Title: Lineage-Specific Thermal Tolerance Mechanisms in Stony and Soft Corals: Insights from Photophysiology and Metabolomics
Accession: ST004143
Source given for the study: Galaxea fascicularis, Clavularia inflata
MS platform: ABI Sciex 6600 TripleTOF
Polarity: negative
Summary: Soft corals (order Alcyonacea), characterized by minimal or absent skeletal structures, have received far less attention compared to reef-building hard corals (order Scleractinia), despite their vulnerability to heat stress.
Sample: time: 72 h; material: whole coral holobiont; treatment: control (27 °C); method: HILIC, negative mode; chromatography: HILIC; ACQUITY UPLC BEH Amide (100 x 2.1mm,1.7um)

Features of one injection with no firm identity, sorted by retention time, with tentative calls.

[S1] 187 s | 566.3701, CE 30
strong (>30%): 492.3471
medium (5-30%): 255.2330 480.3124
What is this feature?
Formula candidates: C31H52NO8-, score 0.89. If right, neutral C31H53NO8, [M-H]-. If C31H52NO8-: fragments: 480.3124 C30H42NO4-, 255.2330 C16H31O2-.

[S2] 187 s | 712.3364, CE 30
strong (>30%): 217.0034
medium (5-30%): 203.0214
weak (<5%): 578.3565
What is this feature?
Formula candidates: C35H54NO12S-, score 0.39.

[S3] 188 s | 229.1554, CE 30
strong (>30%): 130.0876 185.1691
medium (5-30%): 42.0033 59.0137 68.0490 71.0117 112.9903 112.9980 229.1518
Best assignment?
Low-mass fragments fit 130.0876 C6H12NO2-, 59.0137 C2H3O2-.

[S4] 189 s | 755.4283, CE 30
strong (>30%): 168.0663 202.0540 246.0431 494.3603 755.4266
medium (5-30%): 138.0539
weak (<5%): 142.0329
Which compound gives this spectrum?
Formula candidates: C45H59N2O8-, score 0.11.

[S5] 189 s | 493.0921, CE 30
strong (>30%): 138.0565 [C7H8NO2-] 168.0662 [C8H10NO3-] 202.0541 [C8H12NO3S-]
medium (5-30%): 120.0462 [C7H6NO-] 142.0332 [C6H8NOS-] 200.0541 [C12H10NS-] 246.0418
What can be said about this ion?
Tentative composition C18H25N2O10S2-.

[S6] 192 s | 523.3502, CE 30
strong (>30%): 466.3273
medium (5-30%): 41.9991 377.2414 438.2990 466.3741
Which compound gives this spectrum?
Formula candidates: C27H47N4O6-, score 0.16.

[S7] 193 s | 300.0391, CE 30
strong (>30%): 96.9587 138.9705 [C2H3O5S-] 198.9917 [C4H7O7S-] 300.0385 [precursor]
medium (5-30%): 180.9807 [C4H5O6S-]
weak (<5%): 59.0146 [C2H3O2-] 79.9592 100.0411 [C4H6NO2-] 256.2050
Annotation?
[M-H]- of C8H15NO9S; best candidate, uncertain: N-Acetylglucosamine 6-sulfate, CC(=O)NC1C(O)OC(COS(=O)(=O)O)C(O)C1O. Likely class: Organooxygen compounds.
Possible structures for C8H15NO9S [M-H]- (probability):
- N-Acetylglucosamine 6-sulfate, CC(=O)NC1C(O)OC(COS(=O)(=O)O)C(O)C1O (60%)
- N-Acetylgalactosamine 6-sulfate, CC(=O)NC(C=O)C(O)C(O)C(O)COS(=O)(=O)O (3%)
- something else (37%)

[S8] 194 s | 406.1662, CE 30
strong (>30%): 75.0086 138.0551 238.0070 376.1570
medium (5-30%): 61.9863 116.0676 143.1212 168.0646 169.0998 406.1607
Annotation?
Precursor loses CH2O to 376.1570. Low-mass fragments fit 75.0086 C2H3O3-.
